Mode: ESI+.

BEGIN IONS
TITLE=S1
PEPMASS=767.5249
89.0596 7
159.1171 5 C12H15+
175.1373 5
221.1407 5
395.2559 100
396.2590 27
397.2581 5
413.2669 35 C26H37O4+
414.2744 15
764.4575 15
764.9543 27
765.3514 5
765.4725 11
767.5278 13 C48H72NaO6+ precursor
END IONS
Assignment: Best ion formula, uncertain: C48H72NaO6+. This scan alone may not settle the call. Confidence 0.73. Retention 359 s.

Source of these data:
Organism: Homo sapiens
Mass spectrometer: maXis impact HD
Extract: 90% ethanol-water
Method: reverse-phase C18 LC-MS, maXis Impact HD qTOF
Material: stool (fecal swab)
Dataset: American Gut Phase 1 - Metabolomics
